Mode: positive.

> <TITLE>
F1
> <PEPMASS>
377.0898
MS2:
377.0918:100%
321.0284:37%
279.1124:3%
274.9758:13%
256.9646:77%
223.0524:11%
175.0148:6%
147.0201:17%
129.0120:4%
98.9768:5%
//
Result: Reads as iron adduct ion (FeC17H23NO5+). Estimated probability 0.82. Eluted at 2.2 min.

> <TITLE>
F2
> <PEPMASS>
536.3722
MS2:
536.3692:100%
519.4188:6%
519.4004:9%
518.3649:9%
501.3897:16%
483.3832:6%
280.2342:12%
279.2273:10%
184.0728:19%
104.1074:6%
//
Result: Mass differences fit H2O to 518.3649. By mass alone: 104.1074 C5H14NO+. No formula scored well. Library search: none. Eluted at 2.3 min.

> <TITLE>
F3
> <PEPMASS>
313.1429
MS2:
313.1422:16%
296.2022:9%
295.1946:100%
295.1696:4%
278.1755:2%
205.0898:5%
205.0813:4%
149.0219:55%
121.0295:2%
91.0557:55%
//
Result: Best ion formula, uncertain: C19H21O4+. A better scan would help confirm this. Eluted at 2.3 min.

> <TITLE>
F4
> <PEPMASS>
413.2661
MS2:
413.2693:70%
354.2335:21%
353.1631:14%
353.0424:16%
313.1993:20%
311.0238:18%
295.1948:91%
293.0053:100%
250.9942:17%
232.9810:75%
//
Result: Composition C24H38NaO4+; not identified further. Some main peaks are unassigned, so the spectrum may be mixed. Eluted at 2.4 min.

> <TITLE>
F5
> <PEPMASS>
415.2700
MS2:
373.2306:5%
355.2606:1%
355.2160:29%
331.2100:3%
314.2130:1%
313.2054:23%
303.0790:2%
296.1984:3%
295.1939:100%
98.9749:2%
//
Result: Tentative formulas, best first: C21H40N2O4P+, score 0.11. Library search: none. Eluted at 2.4 min.

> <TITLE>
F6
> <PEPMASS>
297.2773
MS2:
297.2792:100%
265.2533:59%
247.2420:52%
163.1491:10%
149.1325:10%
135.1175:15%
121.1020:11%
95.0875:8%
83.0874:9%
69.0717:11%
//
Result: Likely formula C19H36O2 ([M+H]+, ion C19H37O2+). Class: Fatty Acyls. Estimated probability 0.81. Eluted at 2.6 min.
Peak assignments: 297.2792 C19H37O2+ precursor; 265.2533 C18H33O+; 247.2420 C18H31+; 163.1491 C12H19+; 149.1325 C11H17+; 135.1175 C10H15+; 121.1020 C9H13+

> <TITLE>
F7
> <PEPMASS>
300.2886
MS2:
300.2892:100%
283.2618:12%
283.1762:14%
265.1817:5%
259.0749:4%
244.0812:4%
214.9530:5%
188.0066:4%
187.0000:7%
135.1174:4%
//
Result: Best ion formula, uncertain: C18H38NO2+. Eluted at 2.6 min.

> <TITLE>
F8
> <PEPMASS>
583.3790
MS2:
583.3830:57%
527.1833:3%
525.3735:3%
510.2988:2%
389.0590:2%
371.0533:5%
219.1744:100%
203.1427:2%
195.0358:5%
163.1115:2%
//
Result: Best ion formula, uncertain: C33H51N4O5+. Estimated probability 0.57. Eluted at 2.7 min.
Candidates for C33H47N3O5 [M+NH4]+, with the chance of each: 0.46 CC(C)(C)c1cc(Cn2c(=O)[nH]c(=O)n(Cc3cc(C(C)(C)C)c(O)c(C(C)(C)C)c3)c2=O)cc(C(C)(C)C)c1O; 0.54 other
Peak assignments: 583.3830 C33H51N4O5+ precursor; 219.1744 C15H23O+

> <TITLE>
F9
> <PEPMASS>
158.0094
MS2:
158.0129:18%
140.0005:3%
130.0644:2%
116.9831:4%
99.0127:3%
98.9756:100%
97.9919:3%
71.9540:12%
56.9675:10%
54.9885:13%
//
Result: Likely inorganic or metal-containing ion. Estimated probability 0.80. Eluted at 2.9 min.

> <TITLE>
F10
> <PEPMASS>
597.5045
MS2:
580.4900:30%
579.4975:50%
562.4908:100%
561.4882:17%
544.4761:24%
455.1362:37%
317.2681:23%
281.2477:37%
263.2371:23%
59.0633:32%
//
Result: Best ion formula, uncertain: C36H69O6+. A better scan would help confirm this. Eluted at 3.0 min.

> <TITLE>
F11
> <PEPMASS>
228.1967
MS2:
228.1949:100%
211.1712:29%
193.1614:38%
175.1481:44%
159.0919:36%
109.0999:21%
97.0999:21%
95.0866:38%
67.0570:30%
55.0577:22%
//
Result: Mass differences fit NH3 to 211.1712, H2O + NH3 to 193.1614. By mass alone: 95.0866 C7H11+. No formula scored well. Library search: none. Eluted at 3.2 min.

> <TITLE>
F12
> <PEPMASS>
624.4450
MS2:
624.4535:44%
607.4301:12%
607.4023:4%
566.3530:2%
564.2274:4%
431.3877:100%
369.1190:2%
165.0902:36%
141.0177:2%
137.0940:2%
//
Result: Likely formula C35H58O8 ([M+NH4]+, ion C35H62NO8+). Class: Prenol lipids. A better scan would help confirm this. Estimated probability 0.93. Eluted at 3.3 min.
Candidates for C35H58O8 [M+NH4]+, with the chance of each: 0.19 Cc1c(C)c2c(c(C)c1OC1OC(C(=O)O)C(O)C(O)C1O)CCC(C)(CCCC(C)CCCC(C)CCCC(C)C)O2 (in silico); 0.81 other
Peak assignments: 624.4535 C35H62NO8+ precursor; 431.3877 C29H51O2+

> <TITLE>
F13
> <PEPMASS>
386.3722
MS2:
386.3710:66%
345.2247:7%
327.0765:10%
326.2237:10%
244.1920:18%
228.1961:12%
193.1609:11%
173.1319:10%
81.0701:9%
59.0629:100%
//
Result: By mass alone: 173.1319 C13H17+, 81.0701 C6H9+. No formula scored well. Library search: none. Eluted at 3.3 min.

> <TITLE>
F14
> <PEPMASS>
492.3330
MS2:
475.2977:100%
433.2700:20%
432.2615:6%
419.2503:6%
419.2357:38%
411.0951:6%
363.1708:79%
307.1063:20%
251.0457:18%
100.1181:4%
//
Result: Tentative formulas, best first: C25H50NO6S+, score 0.11. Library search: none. Eluted at 3.3 min.

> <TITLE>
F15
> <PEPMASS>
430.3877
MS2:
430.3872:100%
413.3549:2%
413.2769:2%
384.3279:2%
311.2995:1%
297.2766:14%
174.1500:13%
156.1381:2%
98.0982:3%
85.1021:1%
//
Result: By mass alone: 174.1500 C9H20NO2+, 85.1021 C6H13+. No formula scored well. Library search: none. Eluted at 4.5 min.

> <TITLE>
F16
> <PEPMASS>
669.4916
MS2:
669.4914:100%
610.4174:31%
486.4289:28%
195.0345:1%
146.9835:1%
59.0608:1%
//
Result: Best ion formula, uncertain: C35H71N2NaO6P+. Eluted at 4.5 min.

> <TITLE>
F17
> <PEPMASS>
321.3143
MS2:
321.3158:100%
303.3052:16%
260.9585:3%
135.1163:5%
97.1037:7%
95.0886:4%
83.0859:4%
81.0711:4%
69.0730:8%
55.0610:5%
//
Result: Composition C22H41O+; not identified further. A better scan would help confirm this. Eluted at 4.6 min.

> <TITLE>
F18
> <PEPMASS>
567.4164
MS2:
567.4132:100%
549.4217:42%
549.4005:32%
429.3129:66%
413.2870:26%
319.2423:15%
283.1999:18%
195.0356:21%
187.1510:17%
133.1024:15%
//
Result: No formula scored well. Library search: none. Eluted at 4.6 min.

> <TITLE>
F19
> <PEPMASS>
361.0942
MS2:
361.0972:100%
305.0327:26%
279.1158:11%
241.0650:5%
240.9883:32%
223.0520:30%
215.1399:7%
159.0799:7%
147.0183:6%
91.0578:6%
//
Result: Mass differences fit C4H8 to 305.0327. No formula scored well. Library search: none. Eluted at 4.7 min.

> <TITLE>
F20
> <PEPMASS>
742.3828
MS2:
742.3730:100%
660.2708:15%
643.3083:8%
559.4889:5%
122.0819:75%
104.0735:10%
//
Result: By mass alone: 122.0819 C4H12NO3+. Tentative formulas, best first: C33H60NO17+, score 0.18. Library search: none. Eluted at 4.9 min.

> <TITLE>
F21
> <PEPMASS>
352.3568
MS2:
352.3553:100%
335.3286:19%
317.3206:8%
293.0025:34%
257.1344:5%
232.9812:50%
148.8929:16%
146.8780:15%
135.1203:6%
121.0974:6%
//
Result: Mass differences fit H2O + NH3 to 317.3206. By mass alone: 121.0974 C4H13N2O2+. No formula scored well. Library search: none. Eluted at 5.1 min.

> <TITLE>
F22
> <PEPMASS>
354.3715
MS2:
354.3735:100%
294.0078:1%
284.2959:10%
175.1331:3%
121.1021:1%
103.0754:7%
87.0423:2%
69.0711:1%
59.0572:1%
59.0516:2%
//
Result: Likely formula C23H47NO ([M+H]+, ion C23H48NO+). Eluted at 5.2 min.

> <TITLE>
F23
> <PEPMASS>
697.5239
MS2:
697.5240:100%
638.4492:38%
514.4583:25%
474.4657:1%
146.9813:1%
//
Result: Composition C37H75N2NaO6P+; not identified further. Eluted at 5.2 min.

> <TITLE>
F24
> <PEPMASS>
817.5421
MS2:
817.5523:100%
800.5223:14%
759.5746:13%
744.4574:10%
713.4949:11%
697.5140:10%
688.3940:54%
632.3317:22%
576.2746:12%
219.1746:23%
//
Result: Mass differences fit NH3 to 800.5223. No formula scored well. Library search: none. Eluted at 5.2 min.

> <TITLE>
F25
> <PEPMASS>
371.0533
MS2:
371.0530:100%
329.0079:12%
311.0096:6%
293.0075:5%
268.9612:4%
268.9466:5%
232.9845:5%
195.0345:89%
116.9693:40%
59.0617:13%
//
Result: Likely metal adduct ion. A better scan would help confirm this. Estimated probability 0.75. Eluted at 5.2 min.

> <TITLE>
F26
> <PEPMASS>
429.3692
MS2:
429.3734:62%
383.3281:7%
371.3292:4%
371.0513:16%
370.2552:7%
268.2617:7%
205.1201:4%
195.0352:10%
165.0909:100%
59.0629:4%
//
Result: Best ion formula, uncertain: C29H49O2+. A better scan would help confirm this. Estimated probability 0.77. Eluted at 5.4 min.
Peak assignments: 429.3734 C29H49O2+ precursor; 165.0909 C10H13O2+

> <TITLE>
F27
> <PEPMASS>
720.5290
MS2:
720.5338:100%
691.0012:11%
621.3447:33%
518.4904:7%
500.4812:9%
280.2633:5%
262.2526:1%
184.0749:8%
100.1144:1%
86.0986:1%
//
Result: Best ion formula, uncertain: C42H75NO6P+. This ion alone may not settle the call. Eluted at 5.4 min.

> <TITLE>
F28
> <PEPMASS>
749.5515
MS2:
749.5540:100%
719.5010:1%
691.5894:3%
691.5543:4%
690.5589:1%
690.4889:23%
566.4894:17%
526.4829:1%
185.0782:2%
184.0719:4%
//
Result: Composition C41H79N2NaO6P+; not identified further. Eluted at 5.6 min.

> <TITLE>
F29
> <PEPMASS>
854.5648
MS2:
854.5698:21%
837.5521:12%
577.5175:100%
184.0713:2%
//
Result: Tentatively the lipid PI 34:1 (C43H81O13P, [M+NH4]+). Estimated probability 0.58. Eluted at 5.7 min.
Peak assignments: 854.5698 C43H85NO13P+ precursor; 837.5521 C43H82O13P+; 577.5175 C37H69O4+

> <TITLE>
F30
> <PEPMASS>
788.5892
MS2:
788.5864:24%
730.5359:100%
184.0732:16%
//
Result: Best ion formula, uncertain: C42H83N3O8P+. Estimated probability 0.58. Eluted at 5.7 min.
Candidates for C42H82N3O8P [M+H]+, with the chance of each: 0.14 CCCCCCCCCCCCCCCC(=O)OCC(COP(=O)([O-])OCC[N+](C)(C)C)OC(=O)CCCCCCCCCCCCC1(CCCC)N=N1; 0.05 CCCCCCCCCCCCCCCCCC(=O)OCC(COP(=O)([O-])OCC[N+](C)(C)C)OC(=O)CCCCCCCCCCC1(CCCC)N=N1; 0.03 CCCCCCCCCCCCCCCCCC(=O)OCC(COP(=O)([O-])OCC[N+](C)(C)C)OC(=O)CCCCC1(CCCCCCCCCC)N=N1; 0.78 other
Peak assignments: 788.5864 C42H83N3O8P+ precursor; 730.5359 C40H77NO8P+; 184.0732 C5H15NO4P+

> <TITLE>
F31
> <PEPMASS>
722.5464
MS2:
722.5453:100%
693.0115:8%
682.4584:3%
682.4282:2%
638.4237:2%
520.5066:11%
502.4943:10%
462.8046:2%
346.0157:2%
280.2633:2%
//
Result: Best ion formula, uncertain: C40H78NNaO6P+. This ion alone may not settle the call. Estimated probability 0.63. Eluted at 5.9 min.
Peak assignments: 722.5453 C40H78NNaO6P+ precursor; 520.5066 C32H67NNaO2+; 502.4943 C32H65NNaO+; 280.2633 C18H34NO+

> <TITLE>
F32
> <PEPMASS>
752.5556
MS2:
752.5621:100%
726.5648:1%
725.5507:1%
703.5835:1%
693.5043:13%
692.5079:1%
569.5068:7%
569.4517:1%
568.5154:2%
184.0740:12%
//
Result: Best ion formula, uncertain: C43H79NO7P+. Class: Glycerophospholipids. Estimated probability 0.85. Eluted at 6.1 min.
Peak assignments: 752.5621 C43H79NO7P+ precursor; 725.5507 C42H78O7P+; 184.0740 C5H15NO4P+

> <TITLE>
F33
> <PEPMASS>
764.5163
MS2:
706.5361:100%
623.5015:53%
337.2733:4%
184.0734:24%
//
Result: Composition C43H75NO8P+; not identified further. Eluted at 6.1 min.

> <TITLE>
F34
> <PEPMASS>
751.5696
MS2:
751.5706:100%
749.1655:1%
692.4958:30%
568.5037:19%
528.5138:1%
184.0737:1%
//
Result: Composition C41H81N2NaO6P+; not identified further. A better scan would help confirm this. Eluted at 6.2 min.

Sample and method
Species: Homo sapiens
Method: positive mode QTOF
Clinical group: healthy control
Material: fasted plasma
Study: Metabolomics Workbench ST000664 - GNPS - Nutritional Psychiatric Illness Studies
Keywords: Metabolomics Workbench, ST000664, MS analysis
